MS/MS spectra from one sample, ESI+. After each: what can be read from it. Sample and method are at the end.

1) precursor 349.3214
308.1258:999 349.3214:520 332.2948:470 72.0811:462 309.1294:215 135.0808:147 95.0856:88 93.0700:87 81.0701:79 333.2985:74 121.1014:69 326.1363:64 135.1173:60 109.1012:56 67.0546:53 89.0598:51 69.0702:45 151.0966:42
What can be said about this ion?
Ion formula probably C22H41N2O+. Elutes at 278 s.

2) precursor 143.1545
121.9664:999 100.1122:849[C6H14N+ loss of C2H5N] 114.1154:775 72.0811:442[C4H10N+ loss of C4H9N] 98.0965:335[C6H12N+ loss of C2H7N] 84.9599:325 103.9557:215 143.1547:186[C8H19N2+ precursor] 79.0180:140 62.9295:116 85.0285:112 86.0965:106[C5H12N+ loss of C3H7N] 98.0602:102 88.0233:87 85.0761:85[C4H9N2+ loss of C4H10] 102.9704:79 128.1073:72 120.0240:62
Identity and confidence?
Ion C8H19N2+, likely [M+H]+ of C8H18N2; structure open. Elutes at 276 s.

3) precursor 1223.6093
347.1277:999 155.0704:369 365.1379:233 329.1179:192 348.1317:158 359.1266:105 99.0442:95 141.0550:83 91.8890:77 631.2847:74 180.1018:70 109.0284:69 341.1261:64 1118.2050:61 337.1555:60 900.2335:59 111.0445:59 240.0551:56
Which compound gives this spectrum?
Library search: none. Formula: undetermined. Low-mass fragments fit 155.0704 C8H11O3+, 141.0550 C7H9O3+, 111.0445 C6H7O2+, 109.0284 C6H5O2+, 99.0442 C5H7O2+. Elutes at 269 s.

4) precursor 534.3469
401.3415:999 383.3312:756 365.3200:466 384.3340:290 95.0856:266[C7H11+] 81.0702:238[C6H9+] 402.3452:228 109.1014:227[C8H13+] 366.3235:190 147.1172:186[C11H15+] 215.1796:171[C16H23+] 107.0856:167[C8H11+] 257.2265:163[C19H29+] 255.2111:156[C19H27+] 161.1326:144[C12H17+] 201.1643:142[C15H21+] 121.1014:141[C9H13+] 165.0914:137[C10H13O2+]
Annotation?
Ion C27H52NO7S+, likely [M+NH4]+ of C27H48O7S; structure open. Class: Steroids and steroid derivatives. A better scan would help confirm this. Elutes at 271 s.

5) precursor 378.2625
378.2615:999[C20H37NNaO4+ precursor] 91.8895:132 81.0701:101[C6H9+] 91.0543:99[C7H7+] 119.0858:61[C9H11+] 93.0701:54[C7H9+] 121.1014:54[C9H13+] 107.0857:50[C8H11+] 95.0857:50[C7H11+] 85.0650:47[C5H9O+] 67.0547:47[C5H7+] 197.0812:47[C10H13O4+ loss of C10H24NNa] 251.0811:45 87.0265:43 133.1016:43[C10H13+] 315.1953:43 321.7727:39 343.2289:36
Which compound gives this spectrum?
Ion formula probably C20H37NNaO4+. This ion alone may not settle the call. Elutes at 283 s.

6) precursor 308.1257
308.1259:999[C17H19NNaO3+ precursor] 151.0758:110[C9H11O2+ loss of C8H8NNaO] 147.0443:100[C9H7O2+ loss of C8H12NNaO] 95.0856:67[C7H11+] 81.0700:66[C6H9+] 91.8882:51 154.0499:50[C7H8NO3+ loss of C10H11Na] 135.1173:45[C10H15+ loss of C7H4NNaO3] 275.0914:43 121.1014:39[C9H13+ loss of C8H6NNaO3] 111.0805:38[C7H11O+ loss of C10H8NNaO2] 93.0700:37[C7H9+] 91.8907:34 133.1017:33[C10H13+ loss of C7H6NNaO3] 151.0392:31[C8H7O3+ loss of C9H12NNa] 225.0759:30[C12H12NNaO2+•] 255.8044:30 106.9415:30
Which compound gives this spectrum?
Ion formula probably C17H19NNaO3+. Elutes at 277 s.

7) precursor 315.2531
95.0856:999[C7H11+] 279.2319:947[C18H31O2+ loss of 2 H2O] 81.0701:897[C6H9+] 67.0546:480[C5H7+] 109.1014:458[C8H13+] 85.1013:402[C6H13+] 221.1175:373 71.0858:369[C5H11+] 99.0805:323[C6H11O+] 133.1015:318[C10H13+ loss of C8H22O4] 113.0962:313[C7H13O+] 147.1171:291[C11H15+ loss of C7H20O4] 235.1328:251 69.0702:248[C5H9+] 83.0857:231[C6H11+] 149.1328:213[C11H17+ loss of C7H18O4] 121.1015:211[C9H13+ loss of C9H22O4] 137.1329:193[C10H17+ loss of C8H18O4]
Identity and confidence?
Ion C18H35O4+, likely [M+H]+ of C18H34O4; structure open. Class: Fatty Acyls. Elutes at 285 s.

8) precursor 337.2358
337.2351:999[C18H34NaO4+ precursor] 123.0443:116[C7H7O2+] 95.0856:68[C7H11+] 121.1015:66[C9H13+] 119.0859:64[C9H11+] 319.2271:61 123.0806:60[C8H11O+] 301.2159:59 69.0702:56[C5H9+] 109.1013:55[C8H13+] 172.1700:54 93.0699:53[C7H9+] 283.0603:53 147.1169:49[C11H15+ loss of C7H19NaO4] 81.0701:49[C6H9+] 290.9189:45 133.1018:43[C10H13+] 99.0443:42[C5H7O2+]
Identity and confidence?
Ion C18H34NaO4+, likely [M+Na]+ of C18H34O4; structure open. This ion alone may not settle the call. Elutes at 275 s.

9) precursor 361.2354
361.2352:999[C20H34NaO4+ precursor] 139.0369:330[C5H8NaO3+] 343.2249:69[C20H32NaO3+ loss of H2O] 95.0856:60[C7H11+] 62.0605:54 81.0700:50[C6H9+] 109.1013:50[C8H13+] 119.0857:49[C9H11+] 67.0546:48[C5H7+] 69.0702:44[C5H9+] 97.1013:44[C7H13+] 107.0859:43[C8H11+] 135.1171:41[C10H15+] 245.1879:38[C15H26NaO+ loss of C5H8O3] 133.1015:37[C10H13+] 161.1325:36[C12H17+] 123.1171:36[C9H15+] 99.0441:35[C5H7O2+]
Which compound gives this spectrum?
Ion formula probably C20H34NaO4+. Elutes at 274 s.

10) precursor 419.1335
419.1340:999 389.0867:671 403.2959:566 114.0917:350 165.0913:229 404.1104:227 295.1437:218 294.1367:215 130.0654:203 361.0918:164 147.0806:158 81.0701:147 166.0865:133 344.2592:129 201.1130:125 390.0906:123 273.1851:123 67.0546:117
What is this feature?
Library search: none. Formula: undetermined. Low-mass fragments fit 130.0654 C9H8N+, 114.0917 C6H12NO+, 81.0701 C6H9+, 67.0546 C5H7+. Often a marker: 130.0654 (indole methylene); isomers are possible. Elutes at 276 s.

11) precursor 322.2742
62.0605:999[C2H8NO+] 95.0856:149[C7H11+] 322.2744:132[C20H36NO2+ precursor] 81.0700:113[C6H9+] 67.0546:87[C5H7+] 109.1013:81[C8H13+] 107.0857:78[C8H11+] 121.1015:72[C9H13+] 261.2221:59[C18H29O+ loss of C2H7NO] 93.0701:55[C7H9+] 135.1173:53[C10H15+ loss of C10H21NO2] 243.2112:42[C18H27+ loss of C2H9NO2] 79.0545:39 305.2482:37 123.1171:37 160.0760:35 149.1328:34 161.1326:33
What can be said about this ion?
Tentatively the lipid NAE 18:3 (C20H35NO2, [M+H]+). Elutes at 284 s.

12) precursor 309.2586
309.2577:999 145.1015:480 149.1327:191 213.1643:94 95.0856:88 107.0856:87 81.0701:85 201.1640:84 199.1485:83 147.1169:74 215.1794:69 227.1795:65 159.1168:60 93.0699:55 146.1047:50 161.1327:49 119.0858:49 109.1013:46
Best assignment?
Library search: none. Ranked ion formulas (unconfirmed): C23H33+ 0.73. Under C23H33+: main product ions: 227.1795 C17H23+, 215.1794 C16H23+, 213.1643 C16H21+, 201.1640 C15H21+, 199.1485 C15H19+, 161.1327 C12H17+, 159.1168 C12H15+, 149.1327 C11H17+, 147.1169 C11H15+, 145.1015 C11H13+, 119.0858 C9H11+, 109.1013 C8H13+, 107.0856 C8H11+, 95.0856 C7H11+, 93.0699 C7H9+, 81.0701 C6H9+. Elutes at 281 s.

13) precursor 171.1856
100.1121:999[C6H14N+ loss of C4H9N] 142.1468:585 113.1075:152[C6H13N2+ loss of C4H10] 171.1857:123[C10H23N2+ precursor] 89.0710:121 86.0966:94[C5H12N+ loss of C5H11N] 72.0447:87 72.0811:87[C4H10N+ loss of C6H13N] 128.1437:62[C8H18N+ loss of C2H5N] 101.1156:59 88.9526:44 143.1502:43 111.0443:41 83.0857:36 109.1013:35 81.0337:31 55.0547:31 71.0495:30
What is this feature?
Ion C10H23N2+, likely [M+H]+ of C10H22N2; structure open. Elutes at 273 s.
Possible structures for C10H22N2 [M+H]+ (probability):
- N,N,N',N'-tetraethylethene-1,2-diamine, CCN(C=CN(CC)CC)CC 17%
- something else 83%

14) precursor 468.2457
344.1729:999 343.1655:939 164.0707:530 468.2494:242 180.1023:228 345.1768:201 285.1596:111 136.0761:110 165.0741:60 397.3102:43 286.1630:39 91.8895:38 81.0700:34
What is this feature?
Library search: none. Formula: undetermined. Low-mass fragments fit 136.0761 C8H10NO+. Elutes at 267 s.

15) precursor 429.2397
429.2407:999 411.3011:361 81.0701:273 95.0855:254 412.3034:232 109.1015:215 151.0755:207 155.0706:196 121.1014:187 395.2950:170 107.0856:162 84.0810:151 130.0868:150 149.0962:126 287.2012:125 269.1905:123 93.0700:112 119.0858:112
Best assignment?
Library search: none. Formula: undetermined. Low-mass fragments fit 155.0706 C8H11O3+, 149.0962 C10H13O+, 130.0868 C6H12NO2+, 121.1014 C9H13+, 119.0858 C9H11+, 109.1015 C8H13+, 107.0856 C8H11+, 95.0855 C7H11+, 93.0700 C7H9+, 84.0810 C5H10N+, 81.0701 C6H9+. Often a marker: 84.0810 (lysine or pipecolate immonium); isomers are possible. Elutes at 280 s.

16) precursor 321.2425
191.1799:999[C14H23+ loss of C6H10O3] 303.2319:710[C20H31O2+ loss of H2O] 121.1014:586[C9H13+] 95.0856:398[C7H11+] 81.0700:391[C6H9+] 109.1013:323[C8H13+] 135.1171:309[C10H15+ loss of C10H18O3] 189.1642:282[C14H21+ loss of C6H12O3] 107.0856:232[C8H11+] 229.1951:218[C17H25+ loss of C3H8O3] 139.0755:202[C8H11O2+ loss of C12H22O] 119.0857:198[C9H11+] 99.0442:165[C5H7O2+] 149.1327:165[C11H17+ loss of C9H16O3] 93.0699:152[C7H9+] 123.1170:151[C9H15+ loss of C11H18O3] 133.1016:150[C10H13+ loss of C10H20O3] 304.2354:150
Identity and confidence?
Ion C20H33O3+, likely [M+H]+ of C20H32O3; structure open. Elutes at 274 s.

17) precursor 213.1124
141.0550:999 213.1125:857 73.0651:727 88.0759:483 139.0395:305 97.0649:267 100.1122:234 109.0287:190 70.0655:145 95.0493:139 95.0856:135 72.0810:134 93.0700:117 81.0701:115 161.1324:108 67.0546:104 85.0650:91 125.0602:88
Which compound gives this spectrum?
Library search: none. Formula: undetermined. Precursor loses C5H8O4 to 81.0701, C6H10O4 to 67.0546. Low-mass fragments fit 141.0550 C7H9O3+, 139.0395 C7H7O3+, 125.0602 C7H9O2+, 109.0287 C6H5O2+, 97.0649 C6H9O+, 95.0856 C7H11+, 95.0493 C6H7O+, 93.0700 C7H9+, 88.0759 C4H10NO+, 85.0650 C5H9O+, 81.0701 C6H9+, 73.0651 C4H9O+, 72.0810 C4H10N+, 70.0655 C4H8N+, 67.0546 C5H7+. Elutes at 276 s.

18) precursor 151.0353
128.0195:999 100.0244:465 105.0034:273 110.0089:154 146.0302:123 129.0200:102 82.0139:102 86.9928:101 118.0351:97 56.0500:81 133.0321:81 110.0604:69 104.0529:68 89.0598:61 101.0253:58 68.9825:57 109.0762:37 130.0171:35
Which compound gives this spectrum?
Probably not a sample metabolite as such: magnesium adduct ion, MgC5H7N2O2+. Elutes at 275 s.

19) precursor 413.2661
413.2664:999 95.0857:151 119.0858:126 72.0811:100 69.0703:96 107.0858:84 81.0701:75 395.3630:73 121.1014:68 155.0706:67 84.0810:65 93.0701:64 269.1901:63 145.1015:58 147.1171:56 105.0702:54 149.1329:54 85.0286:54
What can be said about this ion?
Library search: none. Ranked ion formulas (unconfirmed): C21H37N2O6+ 0.09. Low-mass fragments fit 155.0706 C8H11O3+, 149.1329 C11H17+, 147.1171 C11H15+, 145.1015 C11H13+, 121.1014 C9H13+, 119.0858 C9H11+, 107.0858 C8H11+, 105.0702 C8H9+, 95.0857 C7H11+, 93.0701 C7H9+, 85.0286 C4H5O2+, 84.0810 C5H10N+, 81.0701 C6H9+, 72.0811 C4H10N+, 69.0703 C5H9+. Often a marker: 84.0810 (lysine or pipecolate immonium); isomers are possible. Elutes at 271 s.

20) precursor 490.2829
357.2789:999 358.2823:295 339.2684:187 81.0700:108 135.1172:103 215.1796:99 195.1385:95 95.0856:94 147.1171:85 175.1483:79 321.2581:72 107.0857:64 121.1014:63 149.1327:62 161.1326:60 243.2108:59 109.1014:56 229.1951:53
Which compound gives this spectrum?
Ion formula C24H44NO7S+; adduct and structure open. Elutes at 267 s.

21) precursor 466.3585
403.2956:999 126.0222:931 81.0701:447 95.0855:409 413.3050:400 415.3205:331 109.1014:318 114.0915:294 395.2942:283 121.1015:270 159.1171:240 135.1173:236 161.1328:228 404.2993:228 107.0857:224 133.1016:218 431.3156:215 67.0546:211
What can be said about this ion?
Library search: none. Formula: undetermined. Low-mass fragments fit 161.1328 C12H17+, 159.1171 C12H15+, 135.1173 C10H15+, 133.1016 C10H13+, 121.1015 C9H13+, 114.0915 C6H12NO+, 109.1014 C8H13+, 107.0857 C8H11+, 95.0855 C7H11+, 81.0701 C6H9+, 67.0546 C5H7+. Elutes at 274 s.

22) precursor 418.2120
130.0655:999[C9H8N+] 289.1547:648[C16H21N2O3+ loss of C9H7N] 229.1337:145[C14H17N2O+ loss of C11H11NO2] 301.1548:145[C17H21N2O3+ loss of C8H7N] 290.1583:114 131.0688:87 418.2123:61[C25H28N3O3+ precursor] 294.1366:41 302.1582:41 201.1124:32 295.1431:30
What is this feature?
Ion C25H28N3O3+, likely [M+H]+ of C25H27N3O3; structure open. Elutes at 268 s.

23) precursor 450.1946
362.1421:999[C19H24NO4S+ loss of C4H8O2] 408.1475:970[C20H26NO6S+ loss of C3H6] 266.0482:720[C12H12NO4S+ loss of C11H20O2] 280.0638:513[C13H14NO4S+ loss of C10H18O2] 290.1210:493[C16H20NO2S+ loss of C7H12O4] 336.1267:324[C17H22NO4S+ loss of C6H10O2] 409.1510:285 292.0638:262[C14H14NO4S+ loss of C9H18O2] 363.1455:253 70.0654:244[C4H8N+] 240.0325:160[C10H10NO4S+] 126.0916:142[C7H12NO+] 433.3068:113 143.1180:93 81.0701:85[C6H9+] 95.0856:85[C7H11+] 344.1322:82[C19H22NO3S+ loss of C4H10O3] 267.0517:79
Which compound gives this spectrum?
Ion formula probably C23H32NO6S+. Elutes at 271 s.

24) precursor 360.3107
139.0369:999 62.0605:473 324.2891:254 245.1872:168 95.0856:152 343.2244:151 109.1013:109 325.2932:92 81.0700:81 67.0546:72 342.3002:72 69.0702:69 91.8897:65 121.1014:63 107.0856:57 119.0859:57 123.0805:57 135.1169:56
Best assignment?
Ion formula probably C20H42NO4+. Some main peaks are unassigned, so the spectrum may be mixed. Elutes at 273 s.

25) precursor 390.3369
390.3368:999[C25H44NO2+ precursor] 91.0543:511[C7H7+] 149.0235:458 298.2741:259[C18H36NO2+ loss of C7H8] 58.0656:205[C3H8N+] 357.2789:81 71.0858:62[C5H11+] 299.2776:51 57.0704:47[C4H9+] 119.0858:45[C9H11+] 167.0342:42 92.0576:40 355.2634:32 121.1014:25[C9H13+] 147.1171:25[C11H15+] 150.0269:22 135.1172:21[C10H15+] 161.1326:21[C12H17+]
Annotation?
Ion C25H44NO2+, likely [M]+ of C25H44NO2; structure open. Class: Benzene and substituted derivatives. Elutes at 275 s.
Possible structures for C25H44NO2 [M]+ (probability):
- C[N+](C)(CCCCCCCCCCCCCCCC(=O)O)Cc1ccccc1 (in silico) 17%
- COC(=O)CCCCCCCCCCCCCC[N+](C)(C)Cc1ccccc1 (in silico) 4%
- something else 79%

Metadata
Organism or sample type: Homo sapiens
Mass spectrometer: Q Exactive
Preparation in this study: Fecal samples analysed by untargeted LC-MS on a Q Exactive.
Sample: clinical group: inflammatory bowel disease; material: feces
Study: IBD Stool Samples Metabolomics
